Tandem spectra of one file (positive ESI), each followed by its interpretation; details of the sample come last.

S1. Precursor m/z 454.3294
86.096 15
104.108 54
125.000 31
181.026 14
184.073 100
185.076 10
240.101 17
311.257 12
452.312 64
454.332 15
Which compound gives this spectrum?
Likely the lipid LPC O-14:0 (C22H48NO6P, [M+H]+). Confidence 0.79. tR 6.6 min.
Fragment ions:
  86.096 = C5H12N+
  104.108 = C5H14NO+
  125.000 = C2H6O4P+
  181.026 = C5H10O5P+
  184.073 = C5H15NO4P+
  240.101 = C8H19NO5P+
  311.257 = C19H35O3+
  454.332 = C22H49NO6P+ (precursor)

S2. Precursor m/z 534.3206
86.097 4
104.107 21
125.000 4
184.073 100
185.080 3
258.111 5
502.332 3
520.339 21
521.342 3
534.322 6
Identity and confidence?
Ion formula probably C26H49NO8P+. Likely class: Glycerophospholipids. Confidence 0.58. tR 6.0 min.
Fragment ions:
  104.107 = C5H14NO+
  125.000 = C2H6O4P+
  184.073 = C5H15NO4P+
  534.322 = C26H49NO8P+ (precursor)

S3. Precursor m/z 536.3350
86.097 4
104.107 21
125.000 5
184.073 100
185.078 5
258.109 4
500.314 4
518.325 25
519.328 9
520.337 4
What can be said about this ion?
Likely formula C26H50NO8P ([M+H]+, ion C26H51NO8P+). Confidence 0.81. tR 5.9 min.
Fragment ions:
  104.107 = C5H14NO+
  125.000 = C2H6O4P+
  184.073 = C5H15NO4P+
  518.325 = C26H49NO7P+ (H2O lost)

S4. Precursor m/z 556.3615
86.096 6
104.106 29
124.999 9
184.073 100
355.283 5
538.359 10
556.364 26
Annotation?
A weak lead: LPC 18:0;O2, C26H54NO9P, [M+H]+. Confidence 0.79. tR 5.6 min.
Fragment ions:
  86.096 = C5H12N+
  104.106 = C5H14NO+
  184.073 = C5H15NO4P+
  355.283 = C21H39O4+
  556.364 = C26H55NO9P+ (precursor)

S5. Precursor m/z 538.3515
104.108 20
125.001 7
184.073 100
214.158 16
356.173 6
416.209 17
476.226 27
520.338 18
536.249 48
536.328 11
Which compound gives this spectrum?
Likely formula C26H52NO8P ([M+H]+, ion C26H53NO8P+). Likely class: Glycerophospholipids. This scan alone may not settle the call. Confidence 0.89. tR 6.1 min.
Fragment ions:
  104.108 = C5H14NO+
  125.001 = C2H6O4P+
  184.073 = C5H15NO4P+
  214.158 = C15H20N+
  520.338 = C26H51NO7P+ (H2O lost)

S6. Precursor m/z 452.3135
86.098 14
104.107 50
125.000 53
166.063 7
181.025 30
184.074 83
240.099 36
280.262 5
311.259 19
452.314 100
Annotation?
Likely formula C22H46NO6P ([M+H]+, ion C22H47NO6P+). Likely class: Glycerophospholipids. Confidence 0.94. tR 6.5 min.
Fragment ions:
  104.107 = C5H14NO+
  125.000 = C2H6O4P+
  166.063 = C5H13NO3P+
  184.074 = C5H15NO4P+
  240.099 = C8H19NO5P+
  311.259 = C19H35O3+
  452.314 = C22H47NO6P+ (precursor)

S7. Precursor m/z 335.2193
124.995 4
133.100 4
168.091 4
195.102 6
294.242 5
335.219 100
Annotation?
Ion formula probably C18H32NaO4+. tR 6.4 min.

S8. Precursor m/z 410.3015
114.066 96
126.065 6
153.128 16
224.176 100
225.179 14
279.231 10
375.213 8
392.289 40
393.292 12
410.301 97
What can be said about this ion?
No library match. Candidate ion formulas, none certain: C22H40N3O4+ (76% of fragment height). Top candidate: [M+H]+ of C22H39N3O4. If C22H40N3O4+: assigned ions: 392.289 C22H38N3O3+, 224.176 C12H22N3O+, 153.128 C10H17O+, 126.065 C5H8N3O+, 114.066 C4H8N3O+. tR 5.5 min.

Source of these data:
Source given for the study: food metagenome
MS platform: maXis
Method: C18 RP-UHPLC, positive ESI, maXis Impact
Strain: organic, Sun Fed Ranch
Material: ground meat
Extract: ethanol-water (19:1)
Study: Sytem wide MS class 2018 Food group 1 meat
